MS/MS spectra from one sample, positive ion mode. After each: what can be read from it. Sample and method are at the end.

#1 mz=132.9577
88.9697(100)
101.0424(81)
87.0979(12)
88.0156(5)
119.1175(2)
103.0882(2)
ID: Likely inorganic or metal-containing ion. A better scan would help confirm this. Confidence 0.65. Eluted at 14.4 min.

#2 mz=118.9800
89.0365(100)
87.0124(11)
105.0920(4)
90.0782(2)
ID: Likely inorganic or metal-containing ion. A better scan would help confirm this. Confidence 0.78. Eluted at 14.3 min.

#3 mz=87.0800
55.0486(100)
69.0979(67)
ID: Composition C5H11O+; not identified further. A better scan would help confirm this. Some main peaks are unassigned, so the spectrum may be mixed. Eluted at 14.3 min.

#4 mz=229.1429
211.1314(100) = C12H19O3+ (loss of H2O)
147.0673(47)
129.0681(37)
193.0851(14)
197.0048(8)
199.0074(7)
111.0819(7) = C7H11O+ (loss of C5H10O3)
83.1142(5)
187.2024(5)
201.0715(5)
ID: Ion formula probably C12H21O4+. A better scan would help confirm this. Confidence 0.74. Eluted at 14.4 min.

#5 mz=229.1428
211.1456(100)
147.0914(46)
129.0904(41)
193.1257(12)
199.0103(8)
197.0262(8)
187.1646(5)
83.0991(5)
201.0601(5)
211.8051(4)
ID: Ion formula probably C12H21O4+. A better scan would help confirm this. Some main peaks are unassigned, so the spectrum may be mixed. Eluted at 14.4 min.

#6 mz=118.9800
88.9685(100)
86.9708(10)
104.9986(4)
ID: Likely inorganic or metal-containing ion. A better scan would help confirm this. Confidence 0.78. Eluted at 14.3 min.

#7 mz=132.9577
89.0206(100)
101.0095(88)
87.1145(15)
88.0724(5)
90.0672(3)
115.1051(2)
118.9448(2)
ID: Likely inorganic or metal-containing ion. A better scan would help confirm this. Confidence 0.67. Eluted at 14.2 min.

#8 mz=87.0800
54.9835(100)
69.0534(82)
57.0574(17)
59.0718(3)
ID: Ion formula probably C5H11O+. A better scan would help confirm this. Some main peaks are unassigned, so the spectrum may be mixed. Eluted at 14.3 min.

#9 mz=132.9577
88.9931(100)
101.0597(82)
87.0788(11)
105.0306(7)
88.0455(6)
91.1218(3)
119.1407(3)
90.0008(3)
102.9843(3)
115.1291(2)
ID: Likely inorganic or metal-containing ion. A better scan would help confirm this. Confidence 0.66. Eluted at 14.4 min.

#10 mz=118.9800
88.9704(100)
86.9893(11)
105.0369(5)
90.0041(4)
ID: Likely inorganic or metal-containing ion. A better scan would help confirm this. Confidence 0.78. Eluted at 14.3 min.

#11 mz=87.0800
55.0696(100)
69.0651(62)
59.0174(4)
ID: Composition C5H11O+; not identified further. A better scan would help confirm this. Some main peaks are unassigned, so the spectrum may be mixed. Eluted at 14.2 min.

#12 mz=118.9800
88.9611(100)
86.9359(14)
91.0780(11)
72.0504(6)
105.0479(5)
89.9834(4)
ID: Likely inorganic or metal-containing ion. A better scan would help confirm this. Confidence 0.78. Eluted at 14.4 min.

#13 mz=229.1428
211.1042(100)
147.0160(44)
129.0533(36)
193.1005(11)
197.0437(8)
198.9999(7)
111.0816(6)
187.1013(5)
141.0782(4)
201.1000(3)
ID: Ion formula probably C12H21O4+. A better scan would help confirm this. Some main peaks are unassigned, so the spectrum may be mixed. Eluted at 14.3 min.

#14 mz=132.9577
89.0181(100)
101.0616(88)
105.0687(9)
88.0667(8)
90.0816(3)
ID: Likely inorganic or metal-containing ion. A better scan would help confirm this. Confidence 0.76. Eluted at 14.3 min.

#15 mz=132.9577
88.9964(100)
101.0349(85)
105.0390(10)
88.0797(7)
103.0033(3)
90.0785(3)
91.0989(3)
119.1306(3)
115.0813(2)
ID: Likely inorganic or metal-containing ion. A better scan would help confirm this. Confidence 0.74. Eluted at 14.3 min.

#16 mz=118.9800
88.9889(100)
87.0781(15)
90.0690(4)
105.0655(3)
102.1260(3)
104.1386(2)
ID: Likely inorganic or metal-containing ion. A better scan would help confirm this. Confidence 0.78. Eluted at 14.3 min.

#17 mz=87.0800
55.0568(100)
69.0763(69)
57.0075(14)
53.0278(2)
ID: Composition C5H11O+; not identified further. A better scan would help confirm this. Some main peaks are unassigned, so the spectrum may be mixed. Eluted at 14.3 min.

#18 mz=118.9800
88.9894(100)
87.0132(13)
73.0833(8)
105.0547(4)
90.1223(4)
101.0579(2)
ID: Likely inorganic or metal-containing ion. A better scan would help confirm this. Confidence 0.78. Eluted at 14.2 min.

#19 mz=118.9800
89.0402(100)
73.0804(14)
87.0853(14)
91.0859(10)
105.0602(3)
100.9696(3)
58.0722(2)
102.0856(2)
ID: Likely inorganic or metal-containing ion. A better scan would help confirm this. Confidence 0.78. Eluted at 14.2 min.

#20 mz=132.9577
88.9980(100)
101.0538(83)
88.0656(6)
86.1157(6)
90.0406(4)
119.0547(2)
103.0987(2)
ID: Likely inorganic or metal-containing ion. A better scan would help confirm this. Confidence 0.73. Eluted at 14.3 min.

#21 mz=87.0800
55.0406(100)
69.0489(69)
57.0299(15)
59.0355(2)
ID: Ion formula probably C5H11O+. A better scan would help confirm this. Some main peaks are unassigned, so the spectrum may be mixed. Eluted at 14.2 min.

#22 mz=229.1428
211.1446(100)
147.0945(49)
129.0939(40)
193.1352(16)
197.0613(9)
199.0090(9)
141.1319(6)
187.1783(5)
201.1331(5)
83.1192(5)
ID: Ion formula probably C12H21O4+. A better scan would help confirm this. Some main peaks are unassigned, so the spectrum may be mixed. Eluted at 14.4 min.

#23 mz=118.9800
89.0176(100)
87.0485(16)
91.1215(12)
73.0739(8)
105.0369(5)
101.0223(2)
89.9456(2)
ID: Likely inorganic or metal-containing ion. A better scan would help confirm this. Confidence 0.78. Eluted at 14.3 min.

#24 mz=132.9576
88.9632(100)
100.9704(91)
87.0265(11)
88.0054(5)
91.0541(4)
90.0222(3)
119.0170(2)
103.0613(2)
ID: Likely inorganic or metal-containing ion. A better scan would help confirm this. Confidence 0.73. Eluted at 14.2 min.

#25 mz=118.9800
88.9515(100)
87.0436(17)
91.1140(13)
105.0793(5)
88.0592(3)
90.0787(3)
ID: Likely inorganic or metal-containing ion. A better scan would help confirm this. Confidence 0.78. Eluted at 14.2 min.

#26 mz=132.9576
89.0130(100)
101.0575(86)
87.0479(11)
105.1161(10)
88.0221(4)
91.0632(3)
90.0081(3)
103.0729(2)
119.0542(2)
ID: Likely inorganic or metal-containing ion. A better scan would help confirm this. Confidence 0.76. Eluted at 14.2 min.

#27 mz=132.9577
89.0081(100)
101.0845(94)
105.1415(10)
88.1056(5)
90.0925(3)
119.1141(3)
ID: Likely inorganic or metal-containing ion. A better scan would help confirm this. Confidence 0.76. Eluted at 14.2 min.

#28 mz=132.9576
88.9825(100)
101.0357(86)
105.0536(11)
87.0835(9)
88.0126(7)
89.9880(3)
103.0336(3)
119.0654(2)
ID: Likely inorganic or metal-containing ion. A better scan would help confirm this. Confidence 0.72. Eluted at 14.4 min.

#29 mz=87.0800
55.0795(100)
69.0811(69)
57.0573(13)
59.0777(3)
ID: Ion formula probably C5H11O+. A better scan would help confirm this. Some main peaks are unassigned, so the spectrum may be mixed. Eluted at 14.3 min.

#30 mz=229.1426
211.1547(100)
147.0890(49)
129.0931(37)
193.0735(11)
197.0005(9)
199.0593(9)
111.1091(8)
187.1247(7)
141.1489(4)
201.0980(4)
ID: Ion formula probably C12H21O4+. A better scan would help confirm this. Some main peaks are unassigned, so the spectrum may be mixed. Eluted at 14.3 min.

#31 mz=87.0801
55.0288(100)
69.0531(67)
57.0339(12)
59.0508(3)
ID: Ion formula probably C5H11O+. A better scan would help confirm this. Some main peaks are unassigned, so the spectrum may be mixed. Eluted at 14.2 min.

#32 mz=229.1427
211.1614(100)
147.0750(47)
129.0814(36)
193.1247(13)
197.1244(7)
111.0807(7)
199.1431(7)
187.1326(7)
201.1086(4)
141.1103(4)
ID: Ion formula probably C12H21O4+. A better scan would help confirm this. Some main peaks are unassigned, so the spectrum may be mixed. Eluted at 14.4 min.

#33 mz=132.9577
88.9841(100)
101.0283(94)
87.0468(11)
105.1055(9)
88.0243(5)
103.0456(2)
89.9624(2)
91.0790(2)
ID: Likely inorganic or metal-containing ion. A better scan would help confirm this. Confidence 0.75. Eluted at 14.3 min.

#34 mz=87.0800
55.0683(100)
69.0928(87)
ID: Composition C5H11O+; not identified further. A better scan would help confirm this. Some main peaks are unassigned, so the spectrum may be mixed. Eluted at 14.3 min.

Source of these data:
Sample origin: Homo sapiens
Instrument: LTQ Orbitrap Velos (Thermo Scientific)
Preparation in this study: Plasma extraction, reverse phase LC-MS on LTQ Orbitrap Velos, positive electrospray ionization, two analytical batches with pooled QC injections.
Sample metadata: material: maternal plasma
Data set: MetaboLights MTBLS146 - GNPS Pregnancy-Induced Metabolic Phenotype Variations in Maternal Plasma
